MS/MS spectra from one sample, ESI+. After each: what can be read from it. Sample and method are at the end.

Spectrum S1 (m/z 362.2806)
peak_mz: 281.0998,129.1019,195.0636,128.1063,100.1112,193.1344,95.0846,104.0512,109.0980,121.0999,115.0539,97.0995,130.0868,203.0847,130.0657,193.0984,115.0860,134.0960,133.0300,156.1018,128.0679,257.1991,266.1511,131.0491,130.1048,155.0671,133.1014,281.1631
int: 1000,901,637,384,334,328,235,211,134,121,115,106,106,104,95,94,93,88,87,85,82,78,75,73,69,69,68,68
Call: Fragments with one fitting formula: 115.0860 C5H11N2O+, 100.1112 C6H14N+, 97.0995 C7H13+. No formula scored well. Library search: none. Elutes at 462 s.

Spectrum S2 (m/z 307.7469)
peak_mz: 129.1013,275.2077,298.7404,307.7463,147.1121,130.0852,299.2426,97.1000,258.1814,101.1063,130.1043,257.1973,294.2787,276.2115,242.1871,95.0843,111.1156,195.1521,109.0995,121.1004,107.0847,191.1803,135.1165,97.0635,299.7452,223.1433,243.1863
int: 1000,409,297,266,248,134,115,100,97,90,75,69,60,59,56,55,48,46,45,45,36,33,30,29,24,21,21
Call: Fragments with one fitting formula: 101.1063 C5H13N2+, 97.1000 C7H13+. No formula scored well. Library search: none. Elutes at 460 s.

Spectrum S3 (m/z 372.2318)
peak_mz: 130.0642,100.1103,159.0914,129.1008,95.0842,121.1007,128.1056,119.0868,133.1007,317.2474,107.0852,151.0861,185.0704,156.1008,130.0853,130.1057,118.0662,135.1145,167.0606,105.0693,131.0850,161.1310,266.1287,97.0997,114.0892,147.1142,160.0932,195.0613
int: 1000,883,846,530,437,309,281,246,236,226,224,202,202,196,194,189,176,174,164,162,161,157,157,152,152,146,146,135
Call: Fragments with one fitting formula: 100.1103 C6H14N+, 97.0997 C7H13+. No formula scored well. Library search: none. Elutes at 466 s.

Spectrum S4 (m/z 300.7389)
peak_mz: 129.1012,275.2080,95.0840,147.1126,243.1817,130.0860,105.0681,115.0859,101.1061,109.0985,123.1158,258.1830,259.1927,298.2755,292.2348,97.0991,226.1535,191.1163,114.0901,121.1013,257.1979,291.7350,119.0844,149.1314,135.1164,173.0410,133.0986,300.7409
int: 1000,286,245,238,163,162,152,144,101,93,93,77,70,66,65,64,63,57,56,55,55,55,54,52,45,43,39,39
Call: Fragments with one fitting formula: 97.0991 C7H13+. No formula scored well. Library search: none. Elutes at 450 s.

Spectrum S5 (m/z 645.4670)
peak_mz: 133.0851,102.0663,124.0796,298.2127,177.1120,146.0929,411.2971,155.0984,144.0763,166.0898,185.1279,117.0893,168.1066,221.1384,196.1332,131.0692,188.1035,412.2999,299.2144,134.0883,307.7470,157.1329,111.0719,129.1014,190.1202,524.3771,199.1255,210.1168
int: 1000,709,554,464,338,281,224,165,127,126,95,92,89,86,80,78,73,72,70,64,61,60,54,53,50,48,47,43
ion: -,C3H8N3O+,-,-,-,-,-,-,C5H10N3O2+,-,C9H17N2O2+,-,-,-,C11H18NO2+,C6H11O3+,-,-,-,-,-,C8H17N2O+,-,-,-,-,-,C5H16N5O4+
Call: Likely formula C35H60N6O5 ([M+H]+, ion C35H61N6O5+). Elutes at 458 s.
Chance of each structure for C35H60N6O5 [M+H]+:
- CNC(C)C(=O)NC(C(=O)N(C)C(C(=O)N(C)C(C(=O)N(C)C(C(=O)NCCc1ccccc1)C(C)C)C(C)C)C(C)C)C(C)C (in silico) (14%)
- not listed (86%)

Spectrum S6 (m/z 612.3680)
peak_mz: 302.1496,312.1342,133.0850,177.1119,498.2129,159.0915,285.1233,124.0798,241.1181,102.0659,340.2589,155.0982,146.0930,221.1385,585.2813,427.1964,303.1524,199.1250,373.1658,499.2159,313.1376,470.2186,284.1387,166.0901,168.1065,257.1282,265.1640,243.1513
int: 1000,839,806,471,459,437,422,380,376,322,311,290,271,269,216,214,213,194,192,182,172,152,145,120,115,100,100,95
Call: No formula scored well. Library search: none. Elutes at 444 s.

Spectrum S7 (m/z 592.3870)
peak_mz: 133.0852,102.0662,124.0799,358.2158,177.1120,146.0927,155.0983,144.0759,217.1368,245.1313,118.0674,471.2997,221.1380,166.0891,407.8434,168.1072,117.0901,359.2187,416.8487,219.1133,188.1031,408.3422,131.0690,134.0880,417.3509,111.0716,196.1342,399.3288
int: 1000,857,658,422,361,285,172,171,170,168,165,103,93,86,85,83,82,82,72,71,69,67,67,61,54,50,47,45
ion: -,C3H8N3O+,-,-,-,-,-,C5H10N3O2+,C10H21N2OS+,-,C5H12NS+,-,-,C6H16NO2S+,-,-,C6H13O2+,-,-,-,-,-,C6H11O3+,-,-,-,C11H18NO2+,-
Call: Likely formula C31H53N5O4S ([M+H]+, ion C31H54N5O4S+). Class: Carboxylic acids and derivatives. A better scan would help confirm this. Elutes at 450 s.

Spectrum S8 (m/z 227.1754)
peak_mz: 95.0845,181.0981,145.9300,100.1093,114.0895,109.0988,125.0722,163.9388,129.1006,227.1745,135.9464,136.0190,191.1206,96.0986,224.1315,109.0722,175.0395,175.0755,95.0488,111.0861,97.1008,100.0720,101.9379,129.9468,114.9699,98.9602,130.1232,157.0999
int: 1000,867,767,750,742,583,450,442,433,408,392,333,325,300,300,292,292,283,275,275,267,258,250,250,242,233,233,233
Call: The ion at 114.0895 would be the monomer if this is a proton-bound dimer. Fragments with one fitting formula: 97.1008 C7H13+. No formula scored well. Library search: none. Elutes at 457 s.

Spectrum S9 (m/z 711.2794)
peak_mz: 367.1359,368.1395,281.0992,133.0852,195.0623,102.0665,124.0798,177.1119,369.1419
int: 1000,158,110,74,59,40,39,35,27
ion: -,-,-,C6H13O3+,-,-,-,-,-
Call: Ion formula probably C32H48NaO16+. Elutes at 457 s.

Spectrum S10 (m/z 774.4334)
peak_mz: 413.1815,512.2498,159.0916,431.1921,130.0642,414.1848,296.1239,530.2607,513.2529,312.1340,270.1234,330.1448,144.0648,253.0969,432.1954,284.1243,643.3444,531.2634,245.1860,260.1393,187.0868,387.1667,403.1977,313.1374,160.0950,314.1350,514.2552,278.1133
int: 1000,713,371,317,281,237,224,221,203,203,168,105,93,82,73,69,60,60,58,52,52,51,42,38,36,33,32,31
ion: -,-,C10H11N2+,-,C9H8N+,-,-,C26H36N5O7+,-,-,-,-,C6H10NO3+,-,-,-,-,-,-,-,C11H11N2O+,-,-,-,-,-,-,-
Call: Likely formula C38H59N7O10 ([M+H]+, ion C38H60N7O10+). Elutes at 448 s.

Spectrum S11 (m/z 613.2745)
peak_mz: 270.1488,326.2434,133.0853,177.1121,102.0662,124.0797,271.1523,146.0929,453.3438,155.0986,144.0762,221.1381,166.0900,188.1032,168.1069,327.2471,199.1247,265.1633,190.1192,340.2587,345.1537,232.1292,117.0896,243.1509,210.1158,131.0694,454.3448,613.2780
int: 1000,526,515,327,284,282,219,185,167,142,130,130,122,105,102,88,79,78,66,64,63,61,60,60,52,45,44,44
ion: C17H20NO2+,-,-,-,C3H8N3O+,-,-,-,-,-,C5H10N3O2+,-,-,-,-,-,-,-,-,-,-,-,C6H13O2+,-,-,C6H11O3+,-,C33H37N6O6+ precursor
Call: Likely formula C33H36N6O6 ([M+H]+, ion C33H37N6O6+). A better scan would help confirm this. Elutes at 451 s.

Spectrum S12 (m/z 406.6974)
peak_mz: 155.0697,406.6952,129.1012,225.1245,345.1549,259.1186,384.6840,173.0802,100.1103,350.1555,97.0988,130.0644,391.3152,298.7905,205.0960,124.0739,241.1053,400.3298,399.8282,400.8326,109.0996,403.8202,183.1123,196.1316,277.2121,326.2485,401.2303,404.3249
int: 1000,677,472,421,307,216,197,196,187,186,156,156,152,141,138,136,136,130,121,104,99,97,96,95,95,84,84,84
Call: Fragments with one fitting formula: 100.1103 C6H14N+, 97.0988 C7H13+. No formula scored well. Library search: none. Elutes at 452 s.

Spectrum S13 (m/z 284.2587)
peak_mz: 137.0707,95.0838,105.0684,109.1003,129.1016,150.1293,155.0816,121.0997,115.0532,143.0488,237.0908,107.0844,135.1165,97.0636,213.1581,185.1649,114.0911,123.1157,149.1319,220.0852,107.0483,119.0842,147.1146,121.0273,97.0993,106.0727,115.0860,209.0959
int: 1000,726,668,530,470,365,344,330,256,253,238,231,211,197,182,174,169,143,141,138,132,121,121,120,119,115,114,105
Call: Fragments with one fitting formula: 97.0993 C7H13+. No formula scored well. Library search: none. Elutes at 441 s.

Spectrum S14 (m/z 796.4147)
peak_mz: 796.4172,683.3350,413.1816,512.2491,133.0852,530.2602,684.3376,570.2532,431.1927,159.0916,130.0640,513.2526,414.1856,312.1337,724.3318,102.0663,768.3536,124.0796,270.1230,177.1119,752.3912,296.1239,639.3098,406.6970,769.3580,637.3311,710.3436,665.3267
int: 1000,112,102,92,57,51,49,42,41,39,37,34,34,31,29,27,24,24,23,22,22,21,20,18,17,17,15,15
ion: C38H59N7NaO10+ precursor,-,-,-,-,-,-,-,-,C10H11N2+,C9H8N+,-,-,-,C33H47N7NaO10+ loss of C5H12,C3H8N3O+,-,-,-,-,-,-,-,-,-,-,-,-
Call: Likely formula C38H59N7O10 ([M+Na]+, ion C38H59N7NaO10+). Another ion of the same compound would help confirm this. Elutes at 449 s.

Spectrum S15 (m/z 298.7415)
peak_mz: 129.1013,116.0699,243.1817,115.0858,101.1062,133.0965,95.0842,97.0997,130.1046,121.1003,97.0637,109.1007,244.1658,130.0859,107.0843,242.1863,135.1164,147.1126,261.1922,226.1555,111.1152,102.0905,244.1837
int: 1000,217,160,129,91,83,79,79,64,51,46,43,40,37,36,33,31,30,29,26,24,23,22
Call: Fragments with one fitting formula: 97.0997 C7H13+. No formula scored well. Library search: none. Elutes at 461 s.

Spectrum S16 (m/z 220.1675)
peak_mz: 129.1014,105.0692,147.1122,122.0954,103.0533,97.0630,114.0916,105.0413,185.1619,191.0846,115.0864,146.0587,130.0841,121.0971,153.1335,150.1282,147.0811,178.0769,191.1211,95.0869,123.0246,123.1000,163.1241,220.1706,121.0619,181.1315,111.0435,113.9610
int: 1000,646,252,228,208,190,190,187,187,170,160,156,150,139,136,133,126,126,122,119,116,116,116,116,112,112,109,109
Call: Fragments with one fitting formula: 150.1282 C10H16N+, 115.0864 C5H11N2O+. No formula scored well. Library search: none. Elutes at 440 s.

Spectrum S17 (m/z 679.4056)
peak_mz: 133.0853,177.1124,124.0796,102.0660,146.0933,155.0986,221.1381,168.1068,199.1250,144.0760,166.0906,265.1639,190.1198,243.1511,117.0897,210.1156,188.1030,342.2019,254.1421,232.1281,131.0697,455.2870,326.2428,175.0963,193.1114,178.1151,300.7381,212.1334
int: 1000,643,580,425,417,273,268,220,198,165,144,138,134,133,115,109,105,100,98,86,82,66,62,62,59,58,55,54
ion: C6H13O3+,C8H17O4+,-,-,-,-,C10H21O5+,-,-,-,-,C12H25O6+,-,-,C6H13O2+,-,-,-,-,-,C6H11O3+,C21H43O10+,-,C8H15O4+,-,-,-,-
Call: Likely HO-PEG15-OH, OCCOCCOCCOCCOCCOCCOCCOCCOCCOCCOCCOCCOCCOCCOCCO or a close isomer (C30H62O16, [M+H]+). Class: Organooxygen compounds. Elutes at 463 s.
Chance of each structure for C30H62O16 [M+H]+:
- HO-PEG15-OH, OCCOCCOCCOCCOCCOCCOCCOCCOCCOCCOCCOCCOCCOCCOCCO (50%)
- not listed (50%)

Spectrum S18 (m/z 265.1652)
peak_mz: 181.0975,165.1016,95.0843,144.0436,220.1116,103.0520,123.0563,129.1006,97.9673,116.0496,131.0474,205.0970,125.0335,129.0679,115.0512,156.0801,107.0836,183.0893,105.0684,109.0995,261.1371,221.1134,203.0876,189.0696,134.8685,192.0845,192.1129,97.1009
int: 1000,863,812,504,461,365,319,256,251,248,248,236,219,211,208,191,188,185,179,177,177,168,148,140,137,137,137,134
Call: Fragments with one fitting formula: 97.1009 C7H13+. Ranked ion formulas (unconfirmed): C13H21N4O2+ (score 0.16, explains 86%). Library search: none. Elutes at 446 s.

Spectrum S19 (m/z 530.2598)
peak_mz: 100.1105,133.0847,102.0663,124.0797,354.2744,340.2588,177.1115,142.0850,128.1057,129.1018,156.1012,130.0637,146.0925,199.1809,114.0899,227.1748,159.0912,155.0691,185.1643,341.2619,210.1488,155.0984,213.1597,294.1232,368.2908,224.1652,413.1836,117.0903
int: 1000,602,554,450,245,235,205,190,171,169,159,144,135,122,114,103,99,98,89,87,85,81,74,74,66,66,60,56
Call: Fragments with one fitting formula: 100.1105 C6H14N+. No formula scored well. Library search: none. Elutes at 449 s.

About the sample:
Organism: Photorhabdus or Xenorhabdus
Instrument: impact
Preparation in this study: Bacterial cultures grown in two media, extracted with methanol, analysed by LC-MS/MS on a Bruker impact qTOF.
Material: bacterial culture extract
Method: Bruker impact qTOF LC-MS/MS
Extract: methanol
Dataset: PhotoXeno Thai screen
